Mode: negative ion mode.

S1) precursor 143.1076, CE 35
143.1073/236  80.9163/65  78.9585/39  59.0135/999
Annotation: Likely formula C8H16O2 ([M-H]-, ion C8H15O2-). Eluted at 406 s.
Structure candidates for C8H16O2 [M-H]-, most likely first: octanoate, CCCCCCCC(=O)O (0.09) | Hexyl acetate, CCCCCCOC(C)=O (0.06) | 3,3-dimethylhexanoic acid, CCCC(C)(C)CC(=O)O (0.03) | oct-4-ene-1,2-diol, CCCC=CCC(O)CO (0.03) | 3,5-dimethylhexanoic acid, CC(C)CC(C)CC(=O)O (0.03) | not listed (0.76)

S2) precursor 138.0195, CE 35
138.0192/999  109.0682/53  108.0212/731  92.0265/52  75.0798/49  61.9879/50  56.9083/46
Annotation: Likely formula C6H5NO3 ([M-H]-, ion C6H4NO3-). Eluted at 406 s.

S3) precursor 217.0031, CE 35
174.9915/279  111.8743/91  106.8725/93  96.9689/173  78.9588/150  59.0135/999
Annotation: Reads as inorganic or metal-containing ion. A better scan would help confirm this. Eluted at 403 s.

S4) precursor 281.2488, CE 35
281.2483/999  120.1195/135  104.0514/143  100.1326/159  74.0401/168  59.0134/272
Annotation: Ion formula probably C18H33O2-. Eluted at 404 s.

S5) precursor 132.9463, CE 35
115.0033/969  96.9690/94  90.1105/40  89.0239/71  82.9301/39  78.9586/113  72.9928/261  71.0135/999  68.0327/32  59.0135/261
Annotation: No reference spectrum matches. No confident formula. The spectrum may be mixed. Eluted at 406 s.

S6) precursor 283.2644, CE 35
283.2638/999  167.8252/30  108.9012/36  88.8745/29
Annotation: Ion formula probably C18H35O2-. Eluted at 403 s.

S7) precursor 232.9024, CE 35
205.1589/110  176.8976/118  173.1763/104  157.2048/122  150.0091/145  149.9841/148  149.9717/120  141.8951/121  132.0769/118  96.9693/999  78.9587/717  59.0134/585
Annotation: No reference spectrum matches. No confident formula. The spectrum may be mixed. Eluted at 404 s.

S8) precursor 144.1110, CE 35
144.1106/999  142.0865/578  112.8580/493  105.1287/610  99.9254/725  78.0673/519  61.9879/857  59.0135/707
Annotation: Ion formula probably C8H15O2-. The selected precursor is its M+1 isotope peak. Eluted at 405 s.

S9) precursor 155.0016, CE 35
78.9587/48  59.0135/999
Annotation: Ion formula probably C3H7O5S-. This spectrum alone may not be enough to confirm it. Eluted at 403 s.
Structure candidates for C3H8O5S [M-H]-, most likely first: LLQ, O=S(=O)(O)CC(O)CO (0.45) | 2,2-dihydroxypropane-1-sulfonic acid, CC(O)(O)CS(=O)(=O)O (0.03) | not listed (0.52)

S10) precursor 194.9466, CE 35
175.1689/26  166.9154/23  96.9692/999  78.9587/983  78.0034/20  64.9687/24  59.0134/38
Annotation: Likely salt cluster ion: C2H5O6PK-. Eluted at 401 s.

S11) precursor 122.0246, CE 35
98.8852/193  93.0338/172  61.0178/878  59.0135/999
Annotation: Ion formula probably C6H4NO2-. Eluted at 401 s.

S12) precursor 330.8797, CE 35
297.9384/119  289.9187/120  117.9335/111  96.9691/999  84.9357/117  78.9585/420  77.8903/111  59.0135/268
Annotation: Reads as inorganic or metal-containing ion. Eluted at 404 s.

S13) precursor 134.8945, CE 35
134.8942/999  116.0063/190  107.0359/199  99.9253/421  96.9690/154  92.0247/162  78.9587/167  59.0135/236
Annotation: Reads as inorganic or metal-containing ion. A better scan would help confirm this. The spectrum may be mixed. Eluted at 402 s.

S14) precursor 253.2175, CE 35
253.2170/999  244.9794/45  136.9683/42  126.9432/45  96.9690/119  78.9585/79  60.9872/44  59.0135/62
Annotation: Ion formula probably C16H29O2-. Eluted at 401 s.

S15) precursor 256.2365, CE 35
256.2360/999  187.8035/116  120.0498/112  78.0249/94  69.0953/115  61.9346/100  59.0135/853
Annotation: Likely formula C16H32O2 ([M-H]-, ion C16H31O2-). Class: Fatty Acyls. The selected precursor is its M+1 isotope peak. Eluted at 405 s.

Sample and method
Source: Vibrio cholerae
Mass spectrometer: Thermo Fusion Orbitrap
Study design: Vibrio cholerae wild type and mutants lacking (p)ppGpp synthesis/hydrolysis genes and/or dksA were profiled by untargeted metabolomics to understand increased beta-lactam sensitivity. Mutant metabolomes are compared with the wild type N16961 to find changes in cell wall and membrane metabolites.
This injection: method: hilic neg; material: bacterial cells; strain: N16961 background
Dataset: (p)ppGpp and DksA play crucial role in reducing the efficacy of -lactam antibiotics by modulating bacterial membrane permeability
